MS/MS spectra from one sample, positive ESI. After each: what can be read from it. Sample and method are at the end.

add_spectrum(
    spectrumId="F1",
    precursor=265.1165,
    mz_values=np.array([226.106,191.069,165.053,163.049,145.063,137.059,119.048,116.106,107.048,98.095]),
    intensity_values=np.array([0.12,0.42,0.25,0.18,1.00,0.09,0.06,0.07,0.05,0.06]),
    ion=["C11H16NO4+ (C2HN lost)","C11H11O3+ (C2H6N2O lost)","C9H9O3+ (C4H8N2O lost)","C8H7N2O2+ (C5H10O2 lost)","C10H9O+ (C3H8N2O3 lost)","C8H9O2+ (C5H8N2O2 lost)","C8H7O+ (C5H10N2O3 lost)","","C7H7O+ (C6H10N2O3 lost)","C6H12N+ (C7H5NO4 lost)"]
)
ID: Likely formula C13H16N2O4 ([M+H]+, ion C13H17N2O4+). (p = 0.74). tR 1.9 min.

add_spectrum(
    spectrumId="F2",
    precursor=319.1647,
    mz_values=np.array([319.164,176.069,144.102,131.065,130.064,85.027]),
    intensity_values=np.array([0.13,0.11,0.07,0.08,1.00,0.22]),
    ion=["precursor","C10H10NO2+ (C7H13NO2 lost)","C7H14NO2+ (C10H9NO2 lost)","","C9H8N+ (C8H15NO4 lost)","C4H5O2+"]
)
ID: Tentatively C[N+](C)(C)CC(CC(=O)[O-])OC(=O)Cc1c[nH]c2ccccc12 (C17H22N2O4, [M+H]+). Likely class: Indoles and derivatives. (p = 0.64). tR 2.7 min.
Candidates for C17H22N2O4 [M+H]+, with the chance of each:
C[N+](C)(C)CC(CC(=O)[O-])OC(=O)Cc1c[nH]c2ccccc12, p=0.64
not listed, p=0.36

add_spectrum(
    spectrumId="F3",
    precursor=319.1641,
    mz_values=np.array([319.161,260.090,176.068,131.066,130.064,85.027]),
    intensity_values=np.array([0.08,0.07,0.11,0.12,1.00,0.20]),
    ion=["precursor","C14H14NO4+ (C3H9N lost)","","","C9H8N+ (C8H15NO4 lost)","C4H5O2+"]
)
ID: Tentatively C[N+](C)(C)CC(CC(=O)[O-])OC(=O)Cc1c[nH]c2ccccc12 (C17H22N2O4, [M+H]+). Likely class: Indoles and derivatives. (p = 0.64). tR 2.7 min.
Candidates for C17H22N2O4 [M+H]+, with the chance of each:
C[N+](C)(C)CC(CC(=O)[O-])OC(=O)Cc1c[nH]c2ccccc12, p=0.64
not listed, p=0.36

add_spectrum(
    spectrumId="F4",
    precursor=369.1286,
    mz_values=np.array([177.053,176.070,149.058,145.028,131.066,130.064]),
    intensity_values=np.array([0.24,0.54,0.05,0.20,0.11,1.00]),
    ion=["C10H9O3+ (C6H12N2O5 lost)","C10H10NO2+ (C6H11NO6 lost)","C9H9O2+","C9H5O2+","","C9H8N+"]
)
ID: Likely formula C16H17NO8 ([M+NH4]+, ion C16H21N2O8+). (p = 0.78). tR 2.7 min.
Candidates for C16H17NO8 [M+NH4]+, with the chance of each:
Indolylacetylglucuronide, O=C(Cc1c[nH]c2ccccc12)OC1OC(C(=O)O)C(O)C(O)C1O, p=0.13
O=C(O)Cc1cn(C2OC(C(=O)O)C(O)C(O)C2O)c2ccccc12 (in silico), p=0.04
not listed, p=0.83

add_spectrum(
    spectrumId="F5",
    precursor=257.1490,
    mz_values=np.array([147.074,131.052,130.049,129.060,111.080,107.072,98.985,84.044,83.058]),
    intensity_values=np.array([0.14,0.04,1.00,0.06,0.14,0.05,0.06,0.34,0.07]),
    ion=["","","C5H8NO3+ (C7H13NO lost)","","C7H11O+ (C5H10N2O3 lost)","","","C4H6NO+ (C8H15NO3 lost)",""]
)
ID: Likely formula C12H20N2O4 ([M+H]+, ion C12H21N2O4+). Likely class: Carboxylic acids and derivatives. (p = 0.71). tR 2.8 min.
Candidates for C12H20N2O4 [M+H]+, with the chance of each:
N(2)-[(2E)-3-methylhex-2-enoyl]-glutamine, CCCC(C)=CC(=O)NC(CCC(N)=O)C(=O)O, p=0.17
5-amino-2-(hept-2-enoylamino)-5-oxopentanoic acid, CCCCC=CC(=O)NC(CCC(N)=O)C(=O)O (in silico), p=0.06
not listed, p=0.77

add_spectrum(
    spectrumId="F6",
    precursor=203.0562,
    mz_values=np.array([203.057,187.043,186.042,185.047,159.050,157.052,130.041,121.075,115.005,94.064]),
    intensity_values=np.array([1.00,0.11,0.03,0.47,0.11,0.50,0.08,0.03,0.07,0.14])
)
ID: By mass alone: 121.075 C7H9N2+, 94.064 C6H8N+. Formula: undetermined. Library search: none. tR 2.9 min.

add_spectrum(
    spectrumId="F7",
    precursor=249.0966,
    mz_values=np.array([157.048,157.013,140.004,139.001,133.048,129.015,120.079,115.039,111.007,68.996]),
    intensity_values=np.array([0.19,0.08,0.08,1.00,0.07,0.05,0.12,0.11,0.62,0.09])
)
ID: By mass alone: 120.079 C8H10N+, 115.039 C5H7O3+. Formula: undetermined. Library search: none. tR 2.9 min.

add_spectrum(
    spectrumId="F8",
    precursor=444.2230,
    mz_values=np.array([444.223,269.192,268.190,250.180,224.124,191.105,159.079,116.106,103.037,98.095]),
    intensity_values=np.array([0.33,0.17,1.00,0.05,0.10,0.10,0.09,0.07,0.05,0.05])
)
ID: Losses from the precursor: C6H8O6 to 268.190. By mass alone: 116.106 C6H14NO+. Formula: undetermined. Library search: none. tR 3.0 min.

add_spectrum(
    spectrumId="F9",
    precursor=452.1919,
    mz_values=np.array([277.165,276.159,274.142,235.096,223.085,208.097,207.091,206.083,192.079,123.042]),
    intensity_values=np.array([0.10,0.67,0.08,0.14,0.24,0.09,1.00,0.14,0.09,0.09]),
    ion=["","C19H20N2+•","C16H20NO3+ (C7H6N4O2 lost)","","C14H11N2O+","","C14H11N2+","","C14H10N+","C7H7O2+"]
)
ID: Ion formula probably C23H26N5O5+. (p = 0.64). tR 3.7 min.
Candidates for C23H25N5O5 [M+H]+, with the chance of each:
CC(C)C(C(=O)O)N(Cc1ccc(-c2ccccc2-c2nn[nH]n2)cc1)C(=O)CCC(=O)O (in silico), p=0.10
CCCCC(=O)N(Cc1ccc(-c2ccccc2-c2nn[nH]n2)cc1)C(CC(=O)O)C(=O)O, p=0.08
CCCC(=O)N(Cc1ccc(-c2ccccc2-c2nn[nH]n2)cc1)C(C(=O)O)C(C)C(=O)O (in silico), p=0.04
not listed, p=0.78

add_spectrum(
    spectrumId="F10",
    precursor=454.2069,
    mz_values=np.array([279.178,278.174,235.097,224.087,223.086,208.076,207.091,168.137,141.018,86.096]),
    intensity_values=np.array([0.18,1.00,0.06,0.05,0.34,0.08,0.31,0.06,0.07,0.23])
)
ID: Likely formula C22H31NO9 ([M+H]+, ion C22H32NO9+). tR 3.8 min.

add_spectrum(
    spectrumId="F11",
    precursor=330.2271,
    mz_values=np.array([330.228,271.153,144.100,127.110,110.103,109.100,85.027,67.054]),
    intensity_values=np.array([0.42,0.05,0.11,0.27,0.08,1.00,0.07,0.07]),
    ion=["precursor","","C7H14NO2+ (C10H18O3 lost)","C8H15O+","","C8H13+","C4H5O2+","C5H7+"]
)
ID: Likely formula C17H31NO5 ([M+H]+, ion C17H32NO5+). (p = 0.88). tR 3.8 min.

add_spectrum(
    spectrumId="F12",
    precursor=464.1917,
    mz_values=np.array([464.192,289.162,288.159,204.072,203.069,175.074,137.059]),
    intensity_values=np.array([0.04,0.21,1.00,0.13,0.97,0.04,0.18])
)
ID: Composition C23H30NO9+; not identified further. tR 4.0 min.

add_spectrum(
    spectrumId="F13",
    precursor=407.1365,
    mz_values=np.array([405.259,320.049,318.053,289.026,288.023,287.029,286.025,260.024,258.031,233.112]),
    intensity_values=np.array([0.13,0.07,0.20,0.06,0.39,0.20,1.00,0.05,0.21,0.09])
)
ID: [M+H]+ of C20H23ClN2O5, probably Amlodipine metabolite M9, CCOC(=O)c1c(COCCN)nc(C)c(C(=O)OC)c1-c1ccccc1Cl. Much of the strong signal is not assigned to this ion. tR 4.2 min.

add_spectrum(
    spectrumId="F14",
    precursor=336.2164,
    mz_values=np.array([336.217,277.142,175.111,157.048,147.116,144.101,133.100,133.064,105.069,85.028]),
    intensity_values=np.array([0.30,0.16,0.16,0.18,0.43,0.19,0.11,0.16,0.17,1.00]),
    ion=["precursor","C16H21O4+ (C3H9N lost)","C12H15O+ (C7H15NO3 lost)","C7H9O4+ (C12H21N lost)","C11H15+ (C8H15NO4 lost)","C7H14NO2+ (C12H16O2 lost)","C10H13+","C9H9O+","C8H9+","C4H5O2+"]
)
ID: Tentatively the lipid CAR 12:4 (C19H29NO4, [M+H]+). (p = 0.63). tR 4.2 min.

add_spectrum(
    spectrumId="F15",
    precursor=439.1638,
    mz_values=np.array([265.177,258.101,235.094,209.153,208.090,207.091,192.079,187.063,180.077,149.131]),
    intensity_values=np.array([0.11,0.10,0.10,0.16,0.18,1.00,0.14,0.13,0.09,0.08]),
    ion=["","C17H12N3+ (C5H12ClN3O2 lost)","C8H16ClN4O2+","","","C13H16Cl+","C14H10N+","","C7H15ClNO2+","C11H17+"]
)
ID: Likely formula C22H23ClN6O2 ([M+H]+, ion C22H24ClN6O2+). (p = 0.84). tR 4.5 min.
Candidates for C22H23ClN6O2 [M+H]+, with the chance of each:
CCCCc1nc(Cl)c(C(O)O)n1Cc1ccc(-c2ccccc2-c2nn[nH]n2)cc1, p=0.44
CC(O)CCc1nc(Cl)c(CO)n1Cc1ccc(-c2ccccc2-c2nn[nH]n2)cc1, p=0.18
CCCC(O)c1nc(Cl)c(CO)n1Cc1ccc(-c2ccccc2-c2nn[nH]n2)cc1, p=0.08
not listed, p=0.30

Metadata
Organism: Homo sapiens
Mass spectrometer: maXis
Treatment: storage in freezer for 1 month
Material: urine
Title: Urine Storage Study 5.16.22
Tags: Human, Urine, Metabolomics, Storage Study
